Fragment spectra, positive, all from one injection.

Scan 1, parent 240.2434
(100.1120,100) C6H14N+
(167.1543,27) C10H19N2+
(95.0855,27) C7H11+
(126.1280,24) C8H16N+
(240.2433,23) C14H30N3+ (precursor)
(223.1690,21)
(69.0702,19) C5H9+
(96.0808,14) C6H10N+
(83.0857,13) C6H11+
(121.1012,13) C9H13+
(81.0700,11) C6H9+
(135.1170,10)
(109.0648,10)
(57.0703,9) C4H9+
(107.0857,9) C8H11+
(72.0811,8) C4H10N+
(109.1014,7) C8H13+
(86.0965,7) C5H12N+
Best ion formula, uncertain: C14H30N3+. The call may need more than this one scan. (p = 0.68). tR 4.4 min.

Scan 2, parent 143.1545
(100.1121,100) C6H14N+
(114.1153,96)
(72.0810,47) C4H10N+
(121.9663,31)
(84.9597,25)
(143.1545,14) C8H19N2+ (precursor)
(79.0180,14)
(98.0965,10) C6H12N+
(85.0761,10) C4H9N2+
(103.9556,9)
(113.1073,8) C6H13N2+
(88.0231,7)
(115.1189,7)
(101.1155,6)
(58.0656,6) C3H8N+
(86.0965,6) C5H12N+
(120.0237,5)
(102.9703,5)
C8H19N2+; most likely C8H18N2 as [M+H]+. No structure assigned. (p = 0.81). tR 4.4 min.

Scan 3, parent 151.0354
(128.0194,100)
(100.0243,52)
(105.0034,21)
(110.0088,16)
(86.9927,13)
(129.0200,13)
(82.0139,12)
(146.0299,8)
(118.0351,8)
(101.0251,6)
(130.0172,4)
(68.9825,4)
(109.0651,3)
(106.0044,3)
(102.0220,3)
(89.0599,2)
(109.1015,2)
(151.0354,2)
Probably not a sample metabolite as such: magnesium adduct ion, MgC5H7N2O2+. (p = 0.79). tR 4.5 min.

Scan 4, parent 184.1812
(113.1074,100) C6H13N2+
(72.0810,89) C4H10N+
(84.9598,39)
(114.0915,36)
(141.1389,32) C8H17N2+
(96.0807,19) C6H10N+
(98.0964,14) C6H12N+
(184.1813,14) C10H22N3+ (precursor)
(70.0654,12) C4H8N+
(139.1232,11) C8H15N2+
(117.9798,10)
(102.9703,8)
(95.0856,8) C7H11+
(113.9639,8)
(114.1108,8)
(101.0710,7)
(109.1013,7) C8H13+
(143.9970,7)
Best ion formula, uncertain: C10H22N3+. Another ion of the same compound would help confirm this. (p = 0.56). tR 4.5 min.

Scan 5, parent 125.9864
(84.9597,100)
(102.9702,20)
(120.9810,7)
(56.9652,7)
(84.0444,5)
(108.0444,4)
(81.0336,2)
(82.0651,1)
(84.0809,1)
Probably not a sample metabolite as such: calcium adduct ion, CaC3H4NO2+. (p = 0.65). tR 4.5 min.

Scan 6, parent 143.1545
(100.1120,100) C6H14N+
(114.1153,75)
(72.0810,41) C4H10N+
(121.9663,33)
(84.9597,21)
(143.1544,13) C8H19N2+ (precursor)
(79.0180,13)
(98.0964,12) C6H12N+
(85.0761,8) C4H9N2+
(103.9556,8)
(113.1074,6) C6H13N2+
(88.0231,6)
(58.0656,6) C3H8N+
(86.0965,5) C5H12N+
(115.1185,5)
(62.9294,5)
(120.0238,5)
(102.9703,4)
C8H19N2+; most likely C8H18N2 as [M+H]+. No structure assigned. (p = 0.81). tR 4.6 min.

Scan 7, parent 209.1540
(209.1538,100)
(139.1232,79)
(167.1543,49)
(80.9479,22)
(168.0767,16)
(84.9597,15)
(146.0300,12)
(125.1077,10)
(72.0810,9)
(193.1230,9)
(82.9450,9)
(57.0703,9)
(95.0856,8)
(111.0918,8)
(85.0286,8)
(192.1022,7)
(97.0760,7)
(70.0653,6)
Best ion formula, uncertain: C13H21O2+. A better scan would help confirm this. Some main peaks are unassigned, so the spectrum may be mixed. tR 4.6 min.

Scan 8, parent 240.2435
(100.1121,100) C6H14N+
(240.2432,32) C14H30N3+ (precursor)
(167.1544,27) C10H19N2+
(95.0491,25)
(126.1280,19) C8H16N+
(109.0649,19)
(96.0808,15) C6H10N+
(57.0704,13) C4H9+
(223.1696,11)
(151.1118,10)
(95.0857,10) C7H11+
(107.0856,9) C8H11+
(109.1013,9) C8H13+
(121.1015,9) C9H13+
(97.1013,9) C7H13+
(69.0702,9) C5H9+
(123.0806,9)
(83.0856,8) C6H11+
Best ion formula, uncertain: C14H30N3+. The call may need more than this one scan. (p = 0.75). tR 4.6 min.

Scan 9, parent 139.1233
(139.1233,100) C8H15N2+ (precursor)
(74.0966,15) C4H12N+
(97.0760,13) C5H9N2+
(98.0965,12) C6H12N+
(111.0918,9) C6H11N2+
(70.0654,7) C4H8N+
(96.0807,4) C6H10N+
(125.1074,4) C7H13N2+
(56.9652,3)
(98.9842,3)
(72.0810,3) C4H10N+
(113.9638,3)
(112.0995,2)
(116.9721,2)
(91.8875,2)
(72.9373,2)
(124.1122,2)
(91.8901,2)
Best ion formula, uncertain: C8H15N2+. The call may need more than this one scan. (p = 0.78). tR 4.6 min.

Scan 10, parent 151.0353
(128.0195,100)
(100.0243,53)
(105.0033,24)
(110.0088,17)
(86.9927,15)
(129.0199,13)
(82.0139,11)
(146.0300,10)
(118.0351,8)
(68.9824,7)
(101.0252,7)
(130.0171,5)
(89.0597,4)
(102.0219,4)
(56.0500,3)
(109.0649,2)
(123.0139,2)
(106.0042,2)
Probably not a sample metabolite as such: magnesium adduct ion, MgC5H7N2O2+. (p = 0.79). tR 4.6 min.

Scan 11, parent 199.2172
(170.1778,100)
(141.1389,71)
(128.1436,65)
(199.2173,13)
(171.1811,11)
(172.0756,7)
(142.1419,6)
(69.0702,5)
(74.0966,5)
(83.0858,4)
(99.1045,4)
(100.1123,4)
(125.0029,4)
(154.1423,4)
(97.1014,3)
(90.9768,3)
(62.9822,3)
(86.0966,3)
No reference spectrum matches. Tentative formulas, best first: C12H27N2+ (score 0.50, explains 72%). The first would be C12H26N2 as [M+H]+. Assuming C12H27N2+: assigned ions: 141.1389 C8H17N2+, 128.1436 C8H18N+, 83.0858 C6H11+, 74.0966 C4H12N+, 69.0702 C5H9+. tR 4.7 min.

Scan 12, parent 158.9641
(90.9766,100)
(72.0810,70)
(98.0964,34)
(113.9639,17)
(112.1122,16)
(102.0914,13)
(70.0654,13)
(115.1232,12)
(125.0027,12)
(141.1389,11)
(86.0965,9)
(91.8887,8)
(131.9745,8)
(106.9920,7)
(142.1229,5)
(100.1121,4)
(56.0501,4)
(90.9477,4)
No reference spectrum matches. Formula: undetermined. tR 4.7 min.

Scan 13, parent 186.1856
(186.1855,100) C11H24NO+ (precursor)
(116.1071,41) C6H14NO+
(72.0811,23) C4H10N+
(98.0964,16) C6H12N+
(71.0858,13) C5H11+
(114.0915,12) C6H12NO+
(100.1121,11) C6H14N+
(115.1231,10)
(70.0654,8) C4H8N+
(141.1389,7)
(84.9597,5)
(118.9675,5)
(116.9518,5)
(109.0649,4)
(119.9754,4)
(169.1699,4)
(117.9596,3)
(114.1107,3)
C11H24NO+; most likely C11H23NO as [M+H]+. No structure assigned. (p = 0.85). tR 4.7 min.
Possible structures for C11H23NO [M+H]+ (probability): CCC(C)CNC(=O)C(C)C(C)C (in silico): 7% | 2,3-dimethyl-N-(3-methylbutyl)butanamide, CC(C)CCNC(=O)C(C)C(C)C: 4% | not listed: 89%

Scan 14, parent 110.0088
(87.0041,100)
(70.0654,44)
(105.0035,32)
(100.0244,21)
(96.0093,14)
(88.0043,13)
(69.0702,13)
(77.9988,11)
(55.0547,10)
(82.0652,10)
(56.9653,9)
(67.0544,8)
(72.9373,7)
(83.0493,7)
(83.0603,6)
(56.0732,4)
Probably not a sample metabolite as such: magnesium adduct ion, MgC3H4NO2+. (p = 0.94). tR 4.7 min.

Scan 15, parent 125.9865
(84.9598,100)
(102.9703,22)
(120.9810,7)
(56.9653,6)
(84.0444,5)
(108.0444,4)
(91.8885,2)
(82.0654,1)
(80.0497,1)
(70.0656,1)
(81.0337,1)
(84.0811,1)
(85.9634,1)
Probably not a sample metabolite as such: calcium adduct ion, CaC3H4NO2+. (p = 0.65). tR 4.8 min.

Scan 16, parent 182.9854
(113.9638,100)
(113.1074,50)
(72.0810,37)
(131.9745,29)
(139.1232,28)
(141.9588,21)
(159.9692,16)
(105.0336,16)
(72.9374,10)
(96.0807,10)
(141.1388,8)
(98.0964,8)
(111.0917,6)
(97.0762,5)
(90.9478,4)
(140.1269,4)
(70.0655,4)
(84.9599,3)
Likely inorganic or metal-containing ion. (p = 0.80). tR 4.8 min.

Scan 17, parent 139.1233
(139.1232,100) C8H15N2+ (precursor)
(74.0967,16) C4H12N+
(98.0964,11) C6H12N+
(97.0761,10) C5H9N2+
(70.0654,10) C4H8N+
(111.0917,7) C6H11N2+
(113.9637,4)
(116.9719,3)
(96.0807,3) C6H10N+
(124.1123,3)
(72.0810,2) C4H10N+
(56.9652,2)
(112.0996,2)
(125.1075,2) C7H13N2+
(91.8884,2)
(72.9373,2)
(97.0650,1)
(81.0700,1) C6H9+
Best ion formula, uncertain: C8H15N2+. A better scan would help confirm this. (p = 0.71). tR 4.8 min.

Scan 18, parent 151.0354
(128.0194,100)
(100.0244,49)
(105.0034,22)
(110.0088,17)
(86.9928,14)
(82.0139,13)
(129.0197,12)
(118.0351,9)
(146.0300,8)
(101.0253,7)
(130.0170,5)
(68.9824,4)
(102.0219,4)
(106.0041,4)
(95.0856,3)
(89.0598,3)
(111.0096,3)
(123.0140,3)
Probably not a sample metabolite as such: magnesium adduct ion, MgC5H7N2O2+. (p = 0.79). tR 4.8 min.

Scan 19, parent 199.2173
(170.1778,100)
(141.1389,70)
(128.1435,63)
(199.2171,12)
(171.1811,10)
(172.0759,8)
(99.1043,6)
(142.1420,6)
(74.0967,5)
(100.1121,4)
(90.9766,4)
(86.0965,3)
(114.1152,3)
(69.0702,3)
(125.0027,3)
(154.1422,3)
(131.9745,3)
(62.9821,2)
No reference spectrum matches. Tentative formulas, best first: C12H27N2+ (score 0.38, explains 69%). Fragments with one fitting formula: 141.1389 C8H17N2+, 128.1435 C8H18N+, 74.0967 C4H12N+. tR 4.8 min.

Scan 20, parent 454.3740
(239.1487,100) C10H23O6+
(89.0597,91) C4H9O2+
(133.0861,67) C6H13O3+
(97.1011,16) C7H13+
(83.0856,15) C6H11+
(69.0702,12) C5H9+
(111.1169,11) C8H15+
(240.1520,11)
(177.1123,11) C8H17O4+
(151.0966,8) C6H15O4+
(195.1225,8) C8H19O5+
(387.1561,7)
(57.0702,7) C4H9+
(165.0906,5) C10H13O2+
(248.2852,5)
(136.0633,5)
(78.0813,4)
(51.9118,4)
[M+NH4]+ of C23H48O7; a weak lead is CCCCCCCCCCCOCCOCCOCCOCCOCCOCCO or something close to it. (p = 0.53). tR 4.8 min.

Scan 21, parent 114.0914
(72.0810,100) C4H10N+
(114.0914,50) C6H12NO+ (precursor)
(71.0294,39)
(70.0654,37) C4H8N+
(96.0807,26) C6H10N+
(74.0966,24)
(58.0656,18) C3H8N+
(55.0547,8) C4H7+
(80.0345,7)
(98.0964,7)
(85.0760,7)
(72.0280,5)
(86.0600,5) C4H8NO+
(79.0543,4) C6H7+
(86.0840,4)
(100.0244,3)
(62.0242,3)
(69.0702,3)
C6H12NO+; most likely C6H11NO as [M+H]+. No structure assigned. (p = 0.87). tR 4.9 min.
Possible structures for C6H11NO [M+H]+ (probability): 3-iminohexan-2-one, CCCC(=N)C(C)=O: 4% | 2-Acetylpyrrolidine, CC(=O)C1CCCN1: 4% | 5-iminohexan-2-one, CC(=N)CCC(C)=O: 3% | not listed: 89%

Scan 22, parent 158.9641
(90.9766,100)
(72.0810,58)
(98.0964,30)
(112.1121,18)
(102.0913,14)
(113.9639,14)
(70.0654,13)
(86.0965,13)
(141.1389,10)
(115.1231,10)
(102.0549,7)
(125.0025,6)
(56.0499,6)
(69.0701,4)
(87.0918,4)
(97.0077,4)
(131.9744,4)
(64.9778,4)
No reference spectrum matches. Formula: undetermined. tR 4.9 min.

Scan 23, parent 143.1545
(100.1120,100) C6H14N+
(121.9662,57)
(114.1152,55)
(72.0810,47) C4H10N+
(84.9597,17)
(79.0180,15)
(103.9556,15)
(98.0964,11) C6H12N+
(143.1544,10) C8H19N2+ (precursor)
(88.0231,8)
(62.9294,7)
(86.0965,6) C5H12N+
(101.0711,6)
(113.1072,5) C6H13N2+
(85.0761,5) C4H9N2+
(101.1155,5)
(58.0655,4) C3H8N+
(55.0547,4)
C8H19N2+; most likely C8H18N2 as [M+H]+. No structure assigned. (p = 0.81). tR 4.9 min.

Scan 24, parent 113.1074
(71.0294,100)
(70.0654,100) C4H8N+
(96.0807,90) C6H10N+
(72.0810,88) C4H10N+
(113.1074,52) C6H13N2+ (precursor)
(58.0656,28) C3H8N+
(80.0345,15)
(79.0544,14)
(85.0762,11) C4H9N2+
(86.0601,11)
(74.0967,8) C4H12N+
(69.0450,8) C3H5N2+
(55.0547,8) C4H7+
(97.0843,7)
(69.0702,7) C5H9+
(100.0243,6)
(83.0606,6) C4H7N2+
(68.0499,5) C4H6N+
Composition C6H13N2+; not identified further. (p = 1.00). tR 4.9 min.

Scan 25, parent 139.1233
(139.1232,100) C8H15N2+ (precursor)
(74.0966,15) C4H12N+
(98.0964,13) C6H12N+
(97.0761,11) C5H9N2+
(111.0917,9) C6H11N2+
(70.0654,8) C4H8N+
(96.0807,4) C6H10N+
(116.9720,3)
(56.9652,3)
(113.9638,3)
(124.1123,3)
(72.0810,3) C4H10N+
(121.0397,2)
(81.0700,2) C6H9+
(125.1075,2) C7H13N2+
(111.9685,2)
(81.0337,2)
(72.9374,2)
Best ion formula, uncertain: C8H15N2+. A better scan would help confirm this. (p = 0.67). tR 5.0 min.

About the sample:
Acquired on: Q Exactive
Run type: blank
Dataset: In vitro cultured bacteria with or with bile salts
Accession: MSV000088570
